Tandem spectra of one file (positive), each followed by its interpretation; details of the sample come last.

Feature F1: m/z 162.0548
peak 162.0547 45 [C9H8NO2+ (precursor)]; peak 144.0440 63 [C9H6NO+ (loss of H2O)]; peak 143.0388 13; peak 135.0670 6; peak 134.0611 29; peak 133.0521 9; peak 117.0550 14; peak 116.0491 100 [C8H6N+ (loss of CH2O2)]; peak 115.0440 4; peak 107.0481 11 [C7H7O+ (loss of C2HNO)]; peak 106.0647 6 [C7H8N+ (loss of C2O2)]; peak 91.0556 9; peak 90.0452 4; peak 89.0396 21
Result: C9H8NO2+; most likely C9H7NO2 as [M+H]+. No structure assigned. A better scan would help confirm this. Retention 2.2 min.

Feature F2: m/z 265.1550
peak 121.0841 11; peak 120.0811 100 [C8H10N+]; peak 103.0544 13 [C8H7+]
Result: Likely Phenylalanylvaline, CC(C)C(NC(=O)C(N)Cc1ccccc1)C(=O)O or a close isomer (C14H20N2O3, [M+H]+). Class: Carboxylic acids and derivatives. Retention 2.4 min.
Chance of each structure for C14H20N2O3 [M+H]+: Phenylalanylvaline, CC(C)C(NC(=O)C(N)Cc1ccccc1)C(=O)O, p=77% | none of these, p=23%

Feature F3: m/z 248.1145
peak 248.1149 100 [C11H14N5O2+ (precursor)]; peak 231.1023 15; peak 230.1031 83 [C11H12N5O+ (loss of H2O)]; peak 218.1015 14; peak 217.0957 39 [C10H11N5O+•]; peak 216.0870 18 [C10H10N5O+ (loss of CH4O)]; peak 215.0798 66 [C10H9N5O+•]; peak 214.0749 16; peak 203.0755 12; peak 202.0723 48 [C9H8N5O+ (loss of C2H6O)]; peak 189.0992 7; peak 187.0871 8; peak 184.0734 4; peak 166.0721 4 [C6H8N5O+ (loss of C5H6O)]; peak 156.0831 4; peak 127.0769 4; peak 96.0695 6
Result: C11H14N5O2+; most likely C11H13N5O2 as [M+H]+. No structure assigned. A better scan would help confirm this. Retention 1.9 min.
Chance of each structure for C11H13N5O2 [M+H]+: CC(CO)c1cn2c3nc[nH]c3c(=O)n(C)c2n1 (in silico), p=12% | none of these, p=88%

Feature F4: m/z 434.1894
peak 434.1889 100 [C17H32N5O4S2+ (precursor)]; peak 417.1676 6; peak 416.1773 12 [C17H30N5O3S2+ (loss of H2O)]; peak 393.1795 4; peak 392.1780 17 [C15H30N5O3S2+ (loss of C2H2O)]; peak 374.1675 8 [C15H28N5O2S2+ (loss of C2H4O2)]; peak 347.1571 5 [C14H27N4O2S2+ (loss of C3H5NO2)]; peak 323.1566 20 [C12H27N4O2S2+]; peak 306.1302 11 [C12H24N3O2S2+]; peak 304.1153 5 [C12H22N3O2S2+]; peak 289.1691 7 [C12H25N4O2S+]; peak 272.1434 11 [C12H22N3O2S+]; peak 266.0988 5 [C9H20N3O2S2+]; peak 257.1982 10; peak 240.1704 8 [C12H22N3O2+]; peak 235.0577 6; peak 218.0963 5; peak 201.0691 42; peak 183.1126 8 [C9H15N2O2+]; peak 170.1004 5; peak 169.0968 65 [C8H13N2O2+]; peak 159.0590 10 [C6H11N2OS+]; peak 151.0872 5 [C8H11N2O+]; peak 129.1384 4 [C7H17N2+]; peak 127.0866 21 [C6H11N2O+]; peak 112.1124 4 [C7H14N+]; peak 112.0392 5 [C5H6NO2+]; peak 72.0810 5 [C4H10N+]
Result: C17H32N5O4S2+; most likely C17H31N5O4S2 as [M+H]+. No structure assigned. Class: Carboxylic acids and derivatives. Retention 0.6 min.

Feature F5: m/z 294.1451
peak 276.1346 18 [C14H18N3O3+ (loss of H2O)]; peak 237.1106 15 [C11H15N3O3+•]; peak 231.1125 13 [C13H15N2O2+ (loss of CH5NO2)]; peak 230.1290 15 [C13H16N3O+ (loss of CH2O2 + H2O)]; peak 186.0923 14; peak 166.0862 31 [C9H12NO2+]; peak 162.0552 9 [C9H8NO2+]; peak 131.0496 5 [C9H7O+]; peak 123.0791 17 [C6H9N3+•]; peak 120.0809 100 [C8H10N+]; peak 119.0850 7 [C9H11+]; peak 101.0698 6; peak 95.0859 6 [C7H11+]; peak 86.0957 6 [C5H12N+]; peak 84.0815 5 [C5H10N+]; peak 84.0448 40 [C4H6NO+]; peak 83.0600 25 [C4H7N2+]
Result: Tentatively Gln-Phe, NC(=O)CCC(N)C(=O)NC(Cc1ccccc1)C(=O)O or a related isomer (C14H19N3O4, [M+H]+). Class: Carboxylic acids and derivatives. Retention 1.3 min.
Chance of each structure for C14H19N3O4 [M+H]+: Gln-Phe, NC(=O)CCC(N)C(=O)NC(Cc1ccccc1)C(=O)O, p=66% | none of these, p=34%

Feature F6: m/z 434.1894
peak 434.1883 100 [C17H32N5O4S2+ (precursor)]; peak 417.1656 6; peak 416.1793 12 [C17H30N5O3S2+ (loss of H2O)]; peak 392.1783 17 [C15H30N5O3S2+ (loss of C2H2O)]; peak 375.1572 3; peak 374.1671 7 [C15H28N5O2S2+ (loss of C2H4O2)]; peak 347.1565 5 [C14H27N4O2S2+ (loss of C3H5NO2)]; peak 323.1569 16 [C12H27N4O2S2+]; peak 306.1304 12 [C12H24N3O2S2+]; peak 304.1165 5; peak 289.1689 7 [C12H25N4O2S+]; peak 272.1425 9 [C12H22N3O2S+]; peak 267.1809 3 [C13H23N4O2+]; peak 266.1005 4; peak 257.1980 10 [C12H25N4O2+]; peak 240.1725 7; peak 235.0572 6; peak 202.0721 4; peak 201.0688 33; peak 183.1123 4 [C9H15N2O2+]; peak 170.0998 6; peak 169.0971 53 [C8H13N2O2+]; peak 159.0590 8 [C6H11N2OS+]; peak 151.0863 4 [C8H11N2O+]; peak 129.1389 4 [C7H17N2+]; peak 127.0865 19 [C6H11N2O+]; peak 112.1114 4 [C7H14N+]; peak 112.0392 4 [C5H6NO2+]
Result: C17H32N5O4S2+; most likely C17H31N5O4S2 as [M+H]+. No structure assigned. A better scan would help confirm this. Retention 0.6 min.

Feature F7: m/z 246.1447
peak 212.0942 8; peak 187.1064 11; peak 183.1093 4; peak 169.0887 4; peak 166.0860 50 [C9H12NO2+ (loss of CH8N2O2)]; peak 155.1186 7 [C8H15N2O+ (loss of C2H5NO3)]; peak 142.1049 12; peak 141.1022 100 [C7H13N2O+]; peak 136.0598 4 [C4H10NO4+]; peak 132.1007 4; peak 129.1017 5 [C6H13N2O+]; peak 124.0385 16 [C6H6NO2+]; peak 123.0813 6 [C8H11O+]; peak 120.0794 6; peak 113.1070 51 [C6H13N2+]; peak 110.0235 61 [C5H4NO2+]; peak 98.0227 10 [C4H4NO2+]; peak 96.0796 5; peak 87.0543 9 [C3H7N2O+]; peak 86.0966 28 [C5H12N+]; peak 85.0392 14 [C3H5N2O+]; peak 84.0810 12 [C5H10N+]; peak 80.0124 5 [C4H2NO+]; peak 72.0804 4 [C4H10N+]; peak 70.0277 5; peak 69.0710 4
Result: Tentatively Asn-Leu, CC(C)CC(NC(=O)C(N)CC(N)=O)C(=O)O or a related isomer (C10H19N3O4, [M+H]+). Class: Carboxylic acids and derivatives. Retention 0.7 min.
Chance of each structure for C10H19N3O4 [M+H]+: Asn-Leu, CC(C)CC(NC(=O)C(N)CC(N)=O)C(=O)O, p=63% | Asparaginyl-Isoleucine, CCC(C)C(NC(=O)C(N)CC(N)=O)C(=O)O, p=4% | none of these, p=33%

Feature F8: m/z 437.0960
peak 282.0277 7; peak 264.0192 6; peak 231.0467 14; peak 230.0424 100 [C10H9NNaO4+]; peak 208.0601 12 [C10H10NO4+]; peak 162.0553 28 [C9H8NO2+]
Result: Best ion formula, uncertain: C20H18N2NaO8+. Retention 2.3 min.

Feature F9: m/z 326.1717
peak 326.1707 10 [C15H24N3O5+ (precursor)]; peak 281.1693 13; peak 280.1662 100 [C14H22N3O3+ (loss of CH2O2)]; peak 262.1535 9 [C14H20N3O2+ (loss of CH2O2 + H2O)]; peak 253.1555 5 [C13H21N2O3+ (loss of C2H3NO2)]; peak 129.1013 4 [C6H13N2O+]; peak 120.0799 6 [C8H10N+]; peak 110.0703 15 [C5H8N3+]; peak 70.0653 5 [C4H8N+]
Result: C15H24N3O5+; most likely C15H23N3O5 as [M+H]+. No structure assigned. Class: Carboxylic acids and derivatives. Retention 2.6 min.
Chance of each structure for C15H23N3O5 [M+H]+: O=C(O)CCCCCCCC(=O)NC(Cc1cnc[nH]1)C(=O)O (in silico), p=18% | none of these, p=82%

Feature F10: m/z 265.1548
peak 248.1265 8; peak 166.0864 17 [C9H12NO2+ (loss of C5H9NO)]; peak 149.0604 4 [C9H9O2+]; peak 121.0837 6; peak 120.0807 100 [C8H10N+]; peak 110.0715 4; peak 103.0533 4 [C8H7+]; peak 72.0812 56 [C4H10N+]
Result: C14H21N2O3+; most likely C14H20N2O3 as [M+H]+. No structure assigned. Class: Carboxylic acids and derivatives. Retention 2.6 min.
Chance of each structure for C14H20N2O3 [M+H]+: Valylphenylalanine, CC(C)C(N)C(=O)NC(Cc1ccccc1)C(=O)O, p=10% | none of these, p=90%

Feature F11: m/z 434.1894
peak 434.1891 100 [C17H32N5O4S2+ (precursor)]; peak 417.1702 6; peak 416.1779 10 [C17H30N5O3S2+ (loss of H2O)]; peak 393.1808 4; peak 392.1802 15; peak 375.1546 5; peak 374.1661 8 [C15H28N5O2S2+ (loss of C2H4O2)]; peak 347.1588 5; peak 323.1563 22 [C12H27N4O2S2+]; peak 306.1308 10 [C12H24N3O2S2+]; peak 289.1689 7 [C12H25N4O2S+]; peak 272.1424 9 [C12H22N3O2S+]; peak 266.0994 4 [C9H20N3O2S2+]; peak 257.1975 9 [C12H25N4O2+]; peak 252.0830 4; peak 240.1708 9 [C12H22N3O2+]; peak 235.0576 6; peak 202.0712 5; peak 201.0694 38; peak 183.1123 6 [C9H15N2O2+]; peak 170.1023 6; peak 169.0968 62 [C8H13N2O2+]; peak 159.0587 10 [C6H11N2OS+]; peak 151.0868 4 [C8H11N2O+]; peak 129.1016 4 [C6H13N2O+]; peak 127.0867 21 [C6H11N2O+]; peak 112.0395 4 [C5H6NO2+]; peak 72.0808 5 [C4H10N+]
Result: C17H32N5O4S2+; most likely C17H31N5O4S2 as [M+H]+. No structure assigned. Class: Carboxylic acids and derivatives. Retention 0.5 min.

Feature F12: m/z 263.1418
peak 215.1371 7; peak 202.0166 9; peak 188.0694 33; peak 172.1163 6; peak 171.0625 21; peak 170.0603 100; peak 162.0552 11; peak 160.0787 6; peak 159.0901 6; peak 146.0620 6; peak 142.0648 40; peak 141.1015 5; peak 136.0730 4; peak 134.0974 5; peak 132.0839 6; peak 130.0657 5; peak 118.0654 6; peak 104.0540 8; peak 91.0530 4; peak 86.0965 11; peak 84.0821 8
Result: Best ion formula, uncertain: C11H23N2O3S+. A better scan would help confirm this. Much of the strong signal is not assigned to this ion. Retention 2.3 min.

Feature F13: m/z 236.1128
peak 194.0695 9; peak 193.0592 12; peak 192.0878 17; peak 190.1419 14; peak 178.0721 16; peak 177.0645 13; peak 172.1336 8; peak 165.0650 12; peak 150.0557 10 [C8H8NO2+ (loss of CH10O4)]; peak 147.0643 8; peak 146.0611 21; peak 144.0650 100 [C6H10NO3+ (loss of C3H8O3)]; peak 140.0350 7 [C6H6NO3+ (loss of C3H12O3)]; peak 138.0548 85 [C7H8NO2+ (loss of C2H10O4)]; peak 136.0767 8; peak 133.0315 11; peak 127.0391 8 [C6H7O3+]; peak 126.0547 62 [C6H8NO2+]; peak 124.0490 8; peak 109.0293 17 [C6H5O2+]; peak 108.0436 12 [C6H6NO+]; peak 98.0608 30 [C5H8NO+]; peak 97.0278 14 [C5H5O2+]; peak 96.0448 50 [C5H6NO+]; peak 86.0968 10 [C5H12N+]; peak 84.0801 10 [C5H10N+]; peak 84.0451 33 [C4H6NO+]; peak 70.0652 10 [C4H8N+]
Result: Tentatively Methyl 2-acetamido-2-deoxy-glucopyranoside, COC1OC(CO)C(O)C(O)C1NC(C)=O (C9H17NO6, [M+H]+). Class: Organooxygen compounds. Retention 0.4 min.
Chance of each structure for C9H17NO6 [M+H]+: Methyl 2-acetamido-2-deoxy-glucopyranoside, COC1OC(CO)C(O)C(O)C1NC(C)=O, p=51% | COC1C(O)C(CO)OC(O)C1NC(C)=O, p=12% | none of these, p=37%

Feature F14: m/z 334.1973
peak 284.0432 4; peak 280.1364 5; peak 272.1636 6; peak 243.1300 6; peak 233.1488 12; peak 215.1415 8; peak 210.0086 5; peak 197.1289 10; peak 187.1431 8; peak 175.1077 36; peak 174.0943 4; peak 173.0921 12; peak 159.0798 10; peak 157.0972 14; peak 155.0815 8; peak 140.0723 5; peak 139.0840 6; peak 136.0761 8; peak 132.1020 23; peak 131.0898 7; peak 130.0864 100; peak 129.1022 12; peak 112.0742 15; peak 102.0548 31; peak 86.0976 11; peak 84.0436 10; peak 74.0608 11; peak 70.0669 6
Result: Candidate ion formulas, none certain: C14H28N3O6+ (84% of fragment height). Fragments with one fitting formula: 157.0972 C7H13N2O2+, 155.0815 C7H11N2O2+, 136.0761 C8H10NO+, 132.1020 C6H14NO2+, 130.0864 C6H12NO2+, 129.1022 C6H13N2O+, 102.0548 C4H8NO2+, 84.0436 C4H6NO+, 74.0608 C3H8NO+. Retention 1.8 min.

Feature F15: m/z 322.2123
peak 322.2131 100 [C17H28N3O3+ (precursor)]; peak 304.2014 3 [C17H26N3O2+ (loss of H2O)]; peak 281.2070 3; peak 280.2018 23 [C15H26N3O2+ (loss of C2H2O)]; peak 279.2273 9; peak 278.2223 49 [C16H28N3O+ (loss of CO2)]; peak 276.2053 10 [C16H26N3O+ (loss of CH2O2)]; peak 244.1645 3 [C11H22N3O3+ (loss of C6H6)]; peak 236.2126 3 [C14H26N3+ (loss of C3H2O3)]; peak 235.1808 23 [C14H23N2O+ (loss of C3H5NO2)]; peak 234.1984 8 [C16H26O+•]; peak 219.1851 3 [C14H23N2+]; peak 207.1461 3; peak 191.1526 2; peak 175.1156 3; peak 173.1289 6 [C8H17N2O2+]; peak 152.1270 5; peak 151.1230 42 [C9H15N2+]; peak 147.1127 5 [C6H15N2O2+]; peak 136.0758 5 [C8H10NO+]; peak 130.0861 3 [C6H12NO2+]; peak 129.1025 12 [C6H13N2O+]; peak 128.1059 3 [C7H14NO+]; peak 120.0808 4 [C8H10N+]; peak 110.0726 7; peak 86.0956 5 [C5H12N+]; peak 84.0816 5 [C5H10N+]; peak 70.0654 3 [C4H8N+]
Result: Ion formula C17H28N3O3+; adduct and structure open. A better scan would help confirm this. Retention 2.6 min.

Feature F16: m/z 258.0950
peak 258.0952 45 [C9H17NNaO6+ (precursor)]; peak 213.1224 23; peak 213.0248 10; peak 195.1118 55; peak 195.0144 6; peak 175.1182 8; peak 170.0811 25 [C8H12NO3+ (loss of CH5NaO3)]; peak 168.1028 18; peak 151.1226 7; peak 149.0274 7; peak 147.0771 7 [C8H12NaO+]; peak 142.0490 10 [C6H8NO3+]; peak 136.0756 10 [C8H10NO+]; peak 131.0192 14; peak 130.0858 24 [C6H12NO2+]; peak 130.0500 36 [C5H8NO3+]; peak 129.1008 13; peak 128.0274 8; peak 114.0554 15 [C5H8NO2+]; peak 113.0082 11 [CH5O6+]; peak 112.0506 15; peak 110.0705 11; peak 86.0971 16 [C5H12N+]; peak 85.0842 8; peak 85.0286 5 [C4H5O2+]; peak 84.0812 100 [C5H10N+]; peak 84.0448 20 [C4H6NO+]; peak 70.0664 8
Result: Tentatively Methyl 2-acetamido-2-deoxy-glucopyranoside, COC1OC(CO)C(O)C(O)C1NC(C)=O or a related isomer (C9H17NO6, [M+Na]+). Class: Organooxygen compounds. Another ion of the same compound would help confirm this. Retention 0.4 min.

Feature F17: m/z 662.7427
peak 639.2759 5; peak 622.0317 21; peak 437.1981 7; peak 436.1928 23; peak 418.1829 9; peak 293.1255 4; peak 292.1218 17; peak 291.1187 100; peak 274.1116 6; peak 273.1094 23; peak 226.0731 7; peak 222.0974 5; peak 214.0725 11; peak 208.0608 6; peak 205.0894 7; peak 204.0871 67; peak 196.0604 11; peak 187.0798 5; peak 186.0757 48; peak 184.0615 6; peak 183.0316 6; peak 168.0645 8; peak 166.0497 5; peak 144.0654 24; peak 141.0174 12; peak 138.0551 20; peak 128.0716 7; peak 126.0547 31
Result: Fragments with one fitting formula: 144.0654 C6H10NO3+, 138.0551 C7H8NO2+. Retention 0.9 min.

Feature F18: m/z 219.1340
peak 176.1112 4; peak 173.1280 17 [C8H17N2O2+ (loss of CH2O2)]; peak 161.0948 5; peak 161.0714 4; peak 158.0595 6; peak 157.0744 7; peak 133.1037 5; peak 132.1026 37 [C6H14NO2+ (loss of C3H5NO2)]; peak 132.0452 11; peak 130.0641 15 [C9H8N+ (loss of H11NO4)]; peak 128.1080 5; peak 126.0950 4; peak 120.0793 5; peak 112.0774 5; peak 110.0702 6; peak 95.0845 5 [C7H11+]; peak 86.0967 100 [C5H12N+]; peak 85.0447 5; peak 84.0810 8 [C5H10N+]; peak 70.0642 6 [C4H8N+]; peak 69.0699 6 [C5H9+]; peak 60.0457 5
Result: C9H19N2O4+; most likely C9H18N2O4 as [M+H]+. No structure assigned. Class: Carboxylic acids and derivatives. A better scan would help confirm this. Retention 0.7 min.
Chance of each structure for C9H18N2O4 [M+H]+: Serylleucine, CC(C)CC(NC(=O)C(N)CO)C(=O)O, p=17% | Ser-Ile, CCC(C)C(NC(=O)C(N)CO)C(=O)O, p=5% | Leu-Ser, CC(C)CC(N)C(=O)NC(CO)C(=O)O, p=3% | none of these, p=75%

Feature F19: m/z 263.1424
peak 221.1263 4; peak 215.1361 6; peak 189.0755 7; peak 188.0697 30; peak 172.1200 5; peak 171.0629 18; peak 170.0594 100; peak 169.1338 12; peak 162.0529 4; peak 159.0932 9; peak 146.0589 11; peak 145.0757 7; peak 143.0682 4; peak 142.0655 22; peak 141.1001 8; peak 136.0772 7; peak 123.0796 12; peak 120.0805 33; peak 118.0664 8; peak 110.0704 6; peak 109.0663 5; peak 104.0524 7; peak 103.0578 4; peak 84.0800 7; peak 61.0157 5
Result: Ion formula C11H23N2O3S+; adduct and structure open. A better scan would help confirm this. Much of the strong signal is not assigned to this ion. Retention 2.3 min.

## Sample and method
Species: Mus musculus
Instrument: maXis
Preparation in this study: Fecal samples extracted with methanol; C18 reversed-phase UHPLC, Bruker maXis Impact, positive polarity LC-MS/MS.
Extract: methanol
Method: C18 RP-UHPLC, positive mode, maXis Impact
Material: feces
Project: SEED Mouse Fecal
Tags: mouse, fecal, SEED
